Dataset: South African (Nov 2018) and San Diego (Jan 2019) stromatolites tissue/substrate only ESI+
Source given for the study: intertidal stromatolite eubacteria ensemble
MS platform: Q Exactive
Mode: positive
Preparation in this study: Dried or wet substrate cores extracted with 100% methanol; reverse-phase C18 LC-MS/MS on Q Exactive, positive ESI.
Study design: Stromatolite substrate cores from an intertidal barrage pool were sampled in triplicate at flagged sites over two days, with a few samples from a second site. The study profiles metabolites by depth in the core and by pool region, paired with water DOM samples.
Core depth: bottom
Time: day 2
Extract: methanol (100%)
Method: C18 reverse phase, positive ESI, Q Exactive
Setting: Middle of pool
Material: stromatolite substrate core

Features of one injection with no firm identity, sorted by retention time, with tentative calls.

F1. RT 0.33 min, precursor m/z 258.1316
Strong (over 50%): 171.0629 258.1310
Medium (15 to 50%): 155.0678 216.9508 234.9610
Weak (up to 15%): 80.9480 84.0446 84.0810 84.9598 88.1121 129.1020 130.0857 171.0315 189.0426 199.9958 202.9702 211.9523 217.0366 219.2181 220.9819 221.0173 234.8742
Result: Ion formula probably C10H21NNaO5+. Another ion of the same compound would help confirm this.
Fragment ions: m/z 155.0678 C6H12NaO3+; m/z 171.0629 C6H12NaO4+ (loss of C4H9NO); m/z 258.1310 C10H21NNaO5+ precursor

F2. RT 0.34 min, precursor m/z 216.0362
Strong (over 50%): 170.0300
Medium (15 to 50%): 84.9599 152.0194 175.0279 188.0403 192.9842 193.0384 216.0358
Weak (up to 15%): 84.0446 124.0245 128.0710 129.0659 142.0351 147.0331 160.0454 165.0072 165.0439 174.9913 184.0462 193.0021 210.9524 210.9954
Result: Precursor loses CO to 188.0403, CH2O2 to 170.0300, CH2O2 + H2O to 152.0194, C2H2O3 to 142.0351. Formula: undetermined. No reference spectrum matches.

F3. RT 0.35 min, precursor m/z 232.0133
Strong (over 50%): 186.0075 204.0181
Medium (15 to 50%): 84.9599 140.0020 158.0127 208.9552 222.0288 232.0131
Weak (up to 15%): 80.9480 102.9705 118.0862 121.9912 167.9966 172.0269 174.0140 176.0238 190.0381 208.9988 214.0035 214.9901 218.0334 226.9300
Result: Reads as calcium adduct ion (CaC6H10NO6+).

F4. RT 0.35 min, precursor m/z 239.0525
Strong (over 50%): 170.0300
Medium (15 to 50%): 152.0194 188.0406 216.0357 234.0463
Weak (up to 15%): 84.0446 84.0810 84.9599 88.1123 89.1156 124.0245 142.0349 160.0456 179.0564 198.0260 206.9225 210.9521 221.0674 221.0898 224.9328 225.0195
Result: Formula: undetermined. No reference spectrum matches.

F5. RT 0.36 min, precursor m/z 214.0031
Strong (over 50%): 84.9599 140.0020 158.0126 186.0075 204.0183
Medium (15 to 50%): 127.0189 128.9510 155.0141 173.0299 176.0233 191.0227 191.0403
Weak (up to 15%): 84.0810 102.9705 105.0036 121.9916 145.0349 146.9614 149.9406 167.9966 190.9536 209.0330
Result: Precursor loses CO to 186.0075, C2H2O3 to 140.0020, C5H7NO3 to 84.9599. Formula: undetermined. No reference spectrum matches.

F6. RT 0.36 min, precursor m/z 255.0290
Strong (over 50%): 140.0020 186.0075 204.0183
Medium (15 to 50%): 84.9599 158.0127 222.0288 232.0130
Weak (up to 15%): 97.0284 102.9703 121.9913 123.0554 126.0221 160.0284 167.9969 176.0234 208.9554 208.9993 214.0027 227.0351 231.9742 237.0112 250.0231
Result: Fragments with one fitting formula: 123.0554 C6H7N2O+, 97.0284 C5H5O2+. Formula: undetermined. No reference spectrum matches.

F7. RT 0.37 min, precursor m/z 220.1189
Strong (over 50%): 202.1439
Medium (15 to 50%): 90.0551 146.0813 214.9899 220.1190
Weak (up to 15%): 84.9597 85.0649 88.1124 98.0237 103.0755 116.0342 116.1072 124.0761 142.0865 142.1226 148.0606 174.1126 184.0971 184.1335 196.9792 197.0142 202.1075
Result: Likely pantothenic acid, CC(C)(CO)C(O)C(=O)NCCC(=O)O (C9H17NO5, [M+H]+). Much of the strong signal is not assigned to this ion.

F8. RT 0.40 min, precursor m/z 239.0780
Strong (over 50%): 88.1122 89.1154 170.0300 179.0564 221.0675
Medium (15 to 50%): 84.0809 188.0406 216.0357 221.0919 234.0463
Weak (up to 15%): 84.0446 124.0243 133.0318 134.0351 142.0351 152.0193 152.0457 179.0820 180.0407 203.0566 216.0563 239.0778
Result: Ion formula probably C9H11N4O4+. Much of the strong signal is not assigned to this ion.

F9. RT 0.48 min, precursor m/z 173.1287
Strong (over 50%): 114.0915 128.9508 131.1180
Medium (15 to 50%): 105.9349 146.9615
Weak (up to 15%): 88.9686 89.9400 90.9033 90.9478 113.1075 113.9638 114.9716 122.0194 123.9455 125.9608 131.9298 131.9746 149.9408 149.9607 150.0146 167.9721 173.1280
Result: C8H17N2O2+; most likely C8H16N2O2 as [M+H]+. No structure assigned. Likely class: Carboxylic acids and derivatives. This scan alone may not settle the call.
Possible structures for C8H16N2O2 [M+H]+ (probability): N-(4-acetamidobutyl)acetamide, CC(=O)NCCCCNC(C)=O: 30%; none of these: 70%
Fragment ions: m/z 113.1075 C6H13N2+ (loss of C2H4O2); m/z 114.0915 C6H12NO+ (loss of C2H5NO); m/z 131.1180 C6H15N2O+ (loss of C2H2O); m/z 173.1280 C8H17N2O2+ precursor

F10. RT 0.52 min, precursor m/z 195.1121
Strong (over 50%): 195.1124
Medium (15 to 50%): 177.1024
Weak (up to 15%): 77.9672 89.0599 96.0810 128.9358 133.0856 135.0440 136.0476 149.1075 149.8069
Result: C10H15N2O2+; most likely C10H14N2O2 as [M+H]+. No structure assigned.
Possible structures for C10H14N2O2 [M+H]+ (probability): Cc1nc(C)c(CCC(=O)O)nc1C (in silico): 14%; none of these: 86%
Fragment ions: m/z 135.0440 C8H7O2+ (loss of C2H8N2); m/z 149.1075 C9H13N2+ (loss of CH2O2); m/z 177.1024 C10H13N2O+ (loss of H2O); m/z 195.1124 C10H15N2O2+ precursor

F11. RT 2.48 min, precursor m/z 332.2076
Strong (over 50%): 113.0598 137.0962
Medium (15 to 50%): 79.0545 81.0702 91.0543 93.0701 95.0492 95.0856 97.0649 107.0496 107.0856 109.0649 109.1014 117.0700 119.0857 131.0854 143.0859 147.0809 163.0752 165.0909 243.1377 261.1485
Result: Ion formula probably C16H30NO6+. This spectrum alone may not be enough to confirm it.
Fragment ions: m/z 79.0545 C6H7+; m/z 81.0702 C6H9+; m/z 91.0543 C7H7+; m/z 93.0701 C7H9+; m/z 95.0492 C6H7O+; m/z 95.0856 C7H11+; m/z 97.0649 C6H9O+; m/z 107.0496 C7H7O+; m/z 107.0856 C8H11+; m/z 109.0649 C7H9O+; m/z 109.1014 C8H13+; m/z 113.0598 C6H9O2+; m/z 117.0700 C9H9+; m/z 119.0857 C9H11+; m/z 131.0854 C10H11+; m/z 137.0962 C9H13O+; m/z 143.0859 C11H11+; m/z 147.0809 C10H11O+; m/z 163.0752 C10H11O2+; m/z 165.0909 C10H13O2+; m/z 243.1377 C16H19O2+ (loss of H11NO4); m/z 261.1485 C16H21O3+ (loss of H9NO3)

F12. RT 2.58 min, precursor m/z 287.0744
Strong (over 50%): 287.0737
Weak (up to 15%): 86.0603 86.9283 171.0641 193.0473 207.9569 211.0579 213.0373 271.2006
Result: C10H16NaO8+; most likely C10H16O8 as [M+Na]+. No structure assigned.
Fragment ions: m/z 193.0473 C8H10NaO4+ (loss of C2H6O4); m/z 211.0579 C8H12NaO5+ (loss of C2H4O3); m/z 213.0373 C7H10NaO6+ (loss of C3H6O2); m/z 287.0737 C10H16NaO8+ precursor

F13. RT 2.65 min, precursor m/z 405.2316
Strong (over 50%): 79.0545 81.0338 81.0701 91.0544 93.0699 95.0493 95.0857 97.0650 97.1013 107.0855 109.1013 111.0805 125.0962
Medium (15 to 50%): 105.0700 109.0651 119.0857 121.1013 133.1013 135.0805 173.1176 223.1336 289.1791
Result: Fragments with one fitting formula: 173.1176 C9H17O3+, 135.0805 C9H11O+, 133.1013 C10H13+, 125.0962 C8H13O+, 121.1013 C9H13+, 119.0857 C9H11+, 111.0805 C7H11O+, 109.1013 C8H13+, 109.0651 C7H9O+, 107.0855 C8H11+, 105.0700 C8H9+, 97.1013 C7H13+, 97.0650 C6H9O+, 95.0857 C7H11+, 95.0493 C6H7O+, 93.0699 C7H9+, 91.0544 C7H7+, 81.0701 C6H9+, 81.0338 C5H5O+, 79.0545 C6H7+. Often a marker: 91.0544 (benzyl or tropylium); isomers are possible. Formula candidates: C20H37O6S+ (100% of fragment height). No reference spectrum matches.

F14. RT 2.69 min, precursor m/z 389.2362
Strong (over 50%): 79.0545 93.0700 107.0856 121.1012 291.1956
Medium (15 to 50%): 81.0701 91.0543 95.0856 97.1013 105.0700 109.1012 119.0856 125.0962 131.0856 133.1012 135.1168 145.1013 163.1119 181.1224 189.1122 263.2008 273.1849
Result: Fragments with one fitting formula: 163.1119 C11H15O+, 145.1013 C11H13+, 135.1168 C10H15+, 133.1012 C10H13+, 131.0856 C10H11+, 125.0962 C8H13O+, 121.1012 C9H13+, 119.0856 C9H11+, 109.1012 C8H13+, 107.0856 C8H11+, 105.0700 C8H9+, 97.1013 C7H13+, 95.0856 C7H11+, 93.0700 C7H9+, 91.0543 C7H7+, 81.0701 C6H9+, 79.0545 C6H7+. Often a marker: 91.0543 (benzyl or tropylium); isomers are possible. Formula candidates: C20H37O5S+ (100% of fragment height). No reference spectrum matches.

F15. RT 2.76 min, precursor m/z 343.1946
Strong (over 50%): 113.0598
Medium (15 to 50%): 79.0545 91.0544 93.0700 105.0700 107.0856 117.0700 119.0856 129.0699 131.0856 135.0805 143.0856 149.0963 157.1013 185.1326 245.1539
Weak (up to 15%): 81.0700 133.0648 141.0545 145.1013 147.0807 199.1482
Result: Fragments with one fitting formula: 157.1013 C12H13+, 149.0963 C10H13O+, 145.1013 C11H13+, 143.0856 C11H11+, 141.0545 C7H9O3+, 135.0805 C9H11O+, 131.0856 C10H11+, 129.0699 C10H9+, 119.0856 C9H11+, 117.0700 C9H9+, 113.0598 C6H9O2+, 107.0856 C8H11+, 105.0700 C8H9+, 93.0700 C7H9+, 91.0544 C7H7+, 81.0700 C6H9+, 79.0545 C6H7+. Often a marker: 91.0544 (benzyl or tropylium); isomers are possible. Formula candidates: C18H31O4S+ (100% of fragment height). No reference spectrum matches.
